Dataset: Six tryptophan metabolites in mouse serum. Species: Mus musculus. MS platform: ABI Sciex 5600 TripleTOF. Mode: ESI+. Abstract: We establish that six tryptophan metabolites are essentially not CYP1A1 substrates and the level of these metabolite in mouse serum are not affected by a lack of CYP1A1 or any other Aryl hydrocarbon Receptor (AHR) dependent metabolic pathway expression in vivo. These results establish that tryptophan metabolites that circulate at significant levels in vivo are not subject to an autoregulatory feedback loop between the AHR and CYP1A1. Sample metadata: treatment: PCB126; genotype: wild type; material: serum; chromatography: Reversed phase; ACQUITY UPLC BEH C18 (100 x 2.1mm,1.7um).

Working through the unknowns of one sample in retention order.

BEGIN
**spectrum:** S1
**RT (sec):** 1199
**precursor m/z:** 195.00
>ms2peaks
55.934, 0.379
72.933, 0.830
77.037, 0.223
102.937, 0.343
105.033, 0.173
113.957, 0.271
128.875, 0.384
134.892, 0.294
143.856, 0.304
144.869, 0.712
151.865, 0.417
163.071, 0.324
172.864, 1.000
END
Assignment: Reads as inorganic or metal-containing ion. (p = 0.80)

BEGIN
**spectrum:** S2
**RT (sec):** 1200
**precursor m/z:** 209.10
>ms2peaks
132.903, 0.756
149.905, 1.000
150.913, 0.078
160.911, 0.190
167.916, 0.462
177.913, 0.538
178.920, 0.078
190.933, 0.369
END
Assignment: Reads as inorganic or metal-containing ion. (p = 0.80)

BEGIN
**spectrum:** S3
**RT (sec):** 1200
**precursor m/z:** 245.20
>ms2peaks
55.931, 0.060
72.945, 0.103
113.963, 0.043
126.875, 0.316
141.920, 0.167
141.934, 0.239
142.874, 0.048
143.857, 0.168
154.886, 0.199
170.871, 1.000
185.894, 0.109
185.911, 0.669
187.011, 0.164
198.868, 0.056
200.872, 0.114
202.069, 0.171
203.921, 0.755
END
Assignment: Reads as inorganic or metal-containing ion. A better scan would help confirm this. (p = 0.78)

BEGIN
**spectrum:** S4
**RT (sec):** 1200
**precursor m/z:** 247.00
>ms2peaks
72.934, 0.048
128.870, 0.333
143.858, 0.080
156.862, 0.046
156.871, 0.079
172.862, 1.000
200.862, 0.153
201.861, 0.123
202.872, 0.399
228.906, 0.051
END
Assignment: Reads as inorganic or metal-containing ion. (p = 0.80)

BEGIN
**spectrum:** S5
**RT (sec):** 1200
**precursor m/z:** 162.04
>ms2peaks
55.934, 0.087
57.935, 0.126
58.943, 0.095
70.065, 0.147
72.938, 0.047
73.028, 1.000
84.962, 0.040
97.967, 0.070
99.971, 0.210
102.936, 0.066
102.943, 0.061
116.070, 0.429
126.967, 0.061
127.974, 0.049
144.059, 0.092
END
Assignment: No confident match or formula.

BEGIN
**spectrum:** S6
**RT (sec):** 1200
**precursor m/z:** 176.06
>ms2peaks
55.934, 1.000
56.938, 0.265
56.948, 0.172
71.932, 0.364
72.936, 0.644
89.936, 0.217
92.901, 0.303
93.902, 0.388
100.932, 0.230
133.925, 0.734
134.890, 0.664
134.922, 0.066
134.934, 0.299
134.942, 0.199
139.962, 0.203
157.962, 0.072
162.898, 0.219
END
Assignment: Reads as inorganic or metal-containing ion. A better scan would help confirm this. (p = 0.78)

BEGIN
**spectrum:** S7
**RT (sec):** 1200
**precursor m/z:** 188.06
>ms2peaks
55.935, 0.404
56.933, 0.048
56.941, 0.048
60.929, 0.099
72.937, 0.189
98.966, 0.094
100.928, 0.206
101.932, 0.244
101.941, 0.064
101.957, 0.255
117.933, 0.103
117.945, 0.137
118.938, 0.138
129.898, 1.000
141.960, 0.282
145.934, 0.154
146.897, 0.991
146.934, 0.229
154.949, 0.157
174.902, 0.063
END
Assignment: Reads as inorganic or metal-containing ion. A better scan would help confirm this. (p = 0.78)

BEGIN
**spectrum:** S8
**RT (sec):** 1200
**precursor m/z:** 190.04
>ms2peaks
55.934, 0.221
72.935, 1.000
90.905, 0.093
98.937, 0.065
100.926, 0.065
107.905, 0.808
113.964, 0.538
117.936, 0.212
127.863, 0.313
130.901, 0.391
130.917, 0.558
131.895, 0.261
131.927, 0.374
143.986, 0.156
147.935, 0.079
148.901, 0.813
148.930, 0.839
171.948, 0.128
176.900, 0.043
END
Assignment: Reads as inorganic or metal-containing ion. (p = 0.80)
